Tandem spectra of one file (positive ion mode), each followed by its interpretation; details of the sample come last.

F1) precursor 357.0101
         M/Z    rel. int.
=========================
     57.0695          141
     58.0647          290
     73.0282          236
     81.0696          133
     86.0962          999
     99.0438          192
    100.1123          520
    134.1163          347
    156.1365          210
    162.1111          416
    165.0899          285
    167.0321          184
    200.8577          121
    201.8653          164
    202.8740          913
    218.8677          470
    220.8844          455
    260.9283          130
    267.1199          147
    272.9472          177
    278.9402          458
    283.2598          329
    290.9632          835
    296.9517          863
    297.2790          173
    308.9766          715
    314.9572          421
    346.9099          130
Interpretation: Reads as inorganic or metal-containing ion. The spectrum may be mixed. Observed at 17.7 min. Energy setting: 32.

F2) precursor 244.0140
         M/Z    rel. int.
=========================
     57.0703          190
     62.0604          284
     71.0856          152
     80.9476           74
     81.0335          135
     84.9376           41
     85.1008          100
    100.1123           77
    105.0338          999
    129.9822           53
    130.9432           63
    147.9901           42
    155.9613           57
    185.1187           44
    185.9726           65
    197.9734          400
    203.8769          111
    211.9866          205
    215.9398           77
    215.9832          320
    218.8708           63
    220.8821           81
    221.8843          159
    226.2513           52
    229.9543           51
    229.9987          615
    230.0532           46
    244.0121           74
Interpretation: Mass differences fit C2H4 to 215.9832, C2H6O to 197.9734. Small ions: 62.0604 C2H8NO+. The spectrum may be mixed. Observed at 17.7 min. Energy setting: 32.

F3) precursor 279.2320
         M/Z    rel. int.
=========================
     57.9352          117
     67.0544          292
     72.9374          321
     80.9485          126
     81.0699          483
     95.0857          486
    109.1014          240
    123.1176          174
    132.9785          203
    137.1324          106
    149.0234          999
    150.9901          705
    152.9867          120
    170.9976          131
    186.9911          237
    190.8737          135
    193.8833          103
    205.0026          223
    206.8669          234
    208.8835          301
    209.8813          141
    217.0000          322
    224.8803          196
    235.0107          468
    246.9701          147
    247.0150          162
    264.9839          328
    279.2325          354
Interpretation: Ion formula probably C18H31O2+. Much of the strong signal is not assigned to this ion. The spectrum may be mixed. Observed at 17.7 min. Energy setting: 32.

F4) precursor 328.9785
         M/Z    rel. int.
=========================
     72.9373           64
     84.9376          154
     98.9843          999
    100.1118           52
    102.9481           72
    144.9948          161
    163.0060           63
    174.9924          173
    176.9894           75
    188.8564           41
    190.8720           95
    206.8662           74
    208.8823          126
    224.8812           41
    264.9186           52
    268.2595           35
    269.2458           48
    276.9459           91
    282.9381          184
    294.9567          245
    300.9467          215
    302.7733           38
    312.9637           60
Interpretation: Reads as inorganic or metal-containing ion. Observed at 17.7 min. Energy setting: 32.

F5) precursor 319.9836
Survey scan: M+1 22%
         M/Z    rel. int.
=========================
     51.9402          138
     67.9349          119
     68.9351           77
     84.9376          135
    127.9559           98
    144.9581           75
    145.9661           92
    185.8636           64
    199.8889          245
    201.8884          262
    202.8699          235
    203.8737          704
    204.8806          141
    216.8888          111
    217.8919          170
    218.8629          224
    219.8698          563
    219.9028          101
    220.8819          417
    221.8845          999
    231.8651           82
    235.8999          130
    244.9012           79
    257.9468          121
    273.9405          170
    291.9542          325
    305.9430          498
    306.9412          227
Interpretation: Reads as inorganic or metal-containing ion. Observed at 17.7 min. Energy setting: 32.

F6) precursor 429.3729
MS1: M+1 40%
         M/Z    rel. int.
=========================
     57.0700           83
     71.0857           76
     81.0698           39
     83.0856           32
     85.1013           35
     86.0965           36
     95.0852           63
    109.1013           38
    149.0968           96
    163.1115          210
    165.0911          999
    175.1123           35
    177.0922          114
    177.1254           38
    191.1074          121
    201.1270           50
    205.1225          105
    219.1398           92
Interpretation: Formula candidates: C29H49O2+ (76% of fragment height). Assuming C29H49O2+: assigned ions: 205.1225 C13H17O2+, 201.1270 C14H17O+, 191.1074 C12H15O2+, 165.0911 C10H13O2+, 163.1115 C11H15O+, 149.0968 C10H13O+, 95.0852 C7H11+, 71.0857 C5H11+, 57.0700 C4H9+. Observed at 17.7 min. Energy setting: 32.

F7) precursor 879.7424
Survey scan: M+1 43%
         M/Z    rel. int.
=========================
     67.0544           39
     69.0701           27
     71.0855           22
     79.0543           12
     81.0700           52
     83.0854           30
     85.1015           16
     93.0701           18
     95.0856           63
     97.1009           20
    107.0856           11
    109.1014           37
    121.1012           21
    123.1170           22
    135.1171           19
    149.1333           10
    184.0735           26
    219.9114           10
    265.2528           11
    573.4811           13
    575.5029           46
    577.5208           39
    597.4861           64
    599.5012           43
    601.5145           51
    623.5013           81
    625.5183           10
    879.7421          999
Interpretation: Small ions: 135.1171 C10H15+, 123.1170 C9H15+, 121.1012 C9H13+, 109.1014 C8H13+, 107.0856 C8H11+, 97.1009 C7H13+, 95.0856 C7H11+, 93.0701 C7H9+, 85.1015 C6H13+, 83.0854 C6H11+, 81.0700 C6H9+, 79.0543 C6H7+, 71.0855 C5H11+, 69.0701 C5H9+, 67.0544 C5H7+. Observed at 17.7 min. Energy setting: 32.

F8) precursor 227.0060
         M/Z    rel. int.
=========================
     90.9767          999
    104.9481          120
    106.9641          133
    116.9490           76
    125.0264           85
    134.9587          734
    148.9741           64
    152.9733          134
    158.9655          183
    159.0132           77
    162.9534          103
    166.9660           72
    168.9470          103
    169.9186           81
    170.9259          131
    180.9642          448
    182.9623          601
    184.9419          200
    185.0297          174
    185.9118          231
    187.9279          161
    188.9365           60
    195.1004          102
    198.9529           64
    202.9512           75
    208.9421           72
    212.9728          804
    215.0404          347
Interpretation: Reads as inorganic or metal-containing ion. The spectrum may be mixed. Observed at 17.7 min. Energy setting: 32.

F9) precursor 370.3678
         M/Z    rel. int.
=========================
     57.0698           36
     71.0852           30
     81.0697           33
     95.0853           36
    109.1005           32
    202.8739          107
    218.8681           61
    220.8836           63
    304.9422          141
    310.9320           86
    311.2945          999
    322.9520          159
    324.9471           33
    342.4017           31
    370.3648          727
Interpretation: Mass differences fit C3H9N to 311.2945. Formula candidates: C23H48NO2+ (40% of fragment height). Top candidate: [M+H]+ of C23H47NO2. The spectrum may be mixed. Observed at 17.7 min. Energy setting: 32.

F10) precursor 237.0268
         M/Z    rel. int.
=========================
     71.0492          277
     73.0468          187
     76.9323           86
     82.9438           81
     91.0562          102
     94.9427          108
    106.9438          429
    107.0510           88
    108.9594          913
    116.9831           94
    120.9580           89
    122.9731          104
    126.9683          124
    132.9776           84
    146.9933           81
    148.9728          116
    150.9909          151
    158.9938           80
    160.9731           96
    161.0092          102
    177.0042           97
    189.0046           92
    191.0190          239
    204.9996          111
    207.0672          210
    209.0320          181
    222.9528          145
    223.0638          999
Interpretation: Small ions: 71.0492 C4H7O+. The spectrum may be mixed. Observed at 17.7 min. Energy setting: 32.

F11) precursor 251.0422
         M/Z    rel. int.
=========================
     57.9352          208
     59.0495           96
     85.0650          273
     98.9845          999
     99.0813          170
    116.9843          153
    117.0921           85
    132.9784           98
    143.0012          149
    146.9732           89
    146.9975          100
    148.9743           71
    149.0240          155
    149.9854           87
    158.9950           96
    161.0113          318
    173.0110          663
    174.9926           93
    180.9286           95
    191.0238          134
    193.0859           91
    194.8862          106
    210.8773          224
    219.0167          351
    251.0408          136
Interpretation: Mass differences fit CH4O to 219.0167. Small ions: 85.0650 C5H9O+, 59.0495 C3H7O+. The spectrum may be mixed. Observed at 17.7 min. Energy setting: 32.

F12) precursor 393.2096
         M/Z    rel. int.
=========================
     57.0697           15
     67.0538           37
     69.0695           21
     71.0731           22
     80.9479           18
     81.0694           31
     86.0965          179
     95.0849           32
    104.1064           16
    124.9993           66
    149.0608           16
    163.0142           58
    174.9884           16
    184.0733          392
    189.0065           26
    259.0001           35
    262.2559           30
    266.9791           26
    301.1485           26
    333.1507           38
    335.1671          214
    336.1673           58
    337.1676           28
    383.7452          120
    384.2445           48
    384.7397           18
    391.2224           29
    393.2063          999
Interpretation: Small ions: 86.0965 C5H12N+, 81.0694 C6H9+, 69.0695 C5H9+, 67.0538 C5H7+. The spectrum may be mixed. Observed at 17.7 min. Energy setting: 32.

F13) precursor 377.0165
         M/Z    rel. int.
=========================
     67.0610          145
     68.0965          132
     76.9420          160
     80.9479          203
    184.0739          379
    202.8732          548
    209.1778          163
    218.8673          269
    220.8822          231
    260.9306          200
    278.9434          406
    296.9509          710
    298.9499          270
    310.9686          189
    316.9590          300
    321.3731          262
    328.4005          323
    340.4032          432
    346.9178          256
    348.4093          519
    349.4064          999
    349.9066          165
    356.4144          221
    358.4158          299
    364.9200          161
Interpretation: Reads as inorganic or metal-containing ion. A better scan would help confirm this. The spectrum may be mixed. Observed at 17.7 min. Energy setting: 32.

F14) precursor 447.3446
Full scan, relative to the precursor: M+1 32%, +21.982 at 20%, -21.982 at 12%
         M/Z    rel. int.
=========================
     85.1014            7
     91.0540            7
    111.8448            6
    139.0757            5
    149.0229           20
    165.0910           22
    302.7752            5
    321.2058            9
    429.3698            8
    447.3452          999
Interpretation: Ion formula C26H48NaO4+; adduct and structure open. A better scan would help confirm this. Observed at 17.8 min. Energy setting: 32.

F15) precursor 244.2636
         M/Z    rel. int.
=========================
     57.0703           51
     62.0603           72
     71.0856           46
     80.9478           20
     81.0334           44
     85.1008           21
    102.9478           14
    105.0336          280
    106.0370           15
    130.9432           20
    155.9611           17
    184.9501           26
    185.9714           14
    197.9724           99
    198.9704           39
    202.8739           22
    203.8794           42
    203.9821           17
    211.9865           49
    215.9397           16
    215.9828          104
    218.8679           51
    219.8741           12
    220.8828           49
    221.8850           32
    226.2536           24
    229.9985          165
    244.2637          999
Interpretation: C15H34NO+; most likely C15H33NO as [M+H]+. No structure assigned. The spectrum may be mixed. Observed at 17.8 min. Energy setting: 32.

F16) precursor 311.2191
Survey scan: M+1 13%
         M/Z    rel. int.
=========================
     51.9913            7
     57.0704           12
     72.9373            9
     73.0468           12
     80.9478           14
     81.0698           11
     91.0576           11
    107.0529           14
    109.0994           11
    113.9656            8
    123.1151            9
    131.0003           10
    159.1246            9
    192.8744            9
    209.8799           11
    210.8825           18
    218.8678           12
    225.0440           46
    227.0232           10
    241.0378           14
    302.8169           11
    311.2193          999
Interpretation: Reads as magnesium adduct ion (MgC18H32ONa+). Observed at 17.8 min. Energy setting: 32.

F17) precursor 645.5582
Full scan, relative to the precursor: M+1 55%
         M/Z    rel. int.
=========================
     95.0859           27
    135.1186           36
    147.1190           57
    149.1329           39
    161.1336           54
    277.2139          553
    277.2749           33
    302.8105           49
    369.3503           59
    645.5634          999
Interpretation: Small ions: 149.1329 C11H17+. Formula candidates: C43H74NaO2+ (56% of fragment height). Observed at 17.8 min. Energy setting: 32.

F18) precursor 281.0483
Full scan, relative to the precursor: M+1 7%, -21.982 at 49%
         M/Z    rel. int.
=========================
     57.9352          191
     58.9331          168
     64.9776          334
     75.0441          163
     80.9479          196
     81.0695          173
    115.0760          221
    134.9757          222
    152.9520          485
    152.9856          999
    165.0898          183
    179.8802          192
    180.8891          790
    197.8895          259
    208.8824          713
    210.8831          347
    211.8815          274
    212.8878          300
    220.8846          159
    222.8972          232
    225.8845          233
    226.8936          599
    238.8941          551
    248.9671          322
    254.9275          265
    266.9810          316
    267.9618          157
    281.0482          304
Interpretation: Reads as inorganic or metal-containing ion. Observed at 17.8 min. Energy setting: 32.

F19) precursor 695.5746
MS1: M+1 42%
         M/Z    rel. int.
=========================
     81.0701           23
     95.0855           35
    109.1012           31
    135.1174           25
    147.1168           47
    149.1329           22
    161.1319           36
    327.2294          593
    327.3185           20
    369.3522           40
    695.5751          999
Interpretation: Likely the lipid CE 20:4 (C47H76O2, [M+Na]+). Observed at 17.8 min. Energy setting: 32.
Peak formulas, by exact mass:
95.0855: C7H11+
109.1012: C8H13+
135.1174: C10H15+
147.1168: C11H15+
161.1319: C12H17+
327.2294: C20H32NaO2+
369.3522: C27H45+
695.5751: C47H76NaO2+ precursor

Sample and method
Species: Homo sapiens
Mass spectrometer: Thermo Q Exactive HF-X Orbitrap
Material: NIST SRM 1950 blood plasma
Run type: standard
Sample: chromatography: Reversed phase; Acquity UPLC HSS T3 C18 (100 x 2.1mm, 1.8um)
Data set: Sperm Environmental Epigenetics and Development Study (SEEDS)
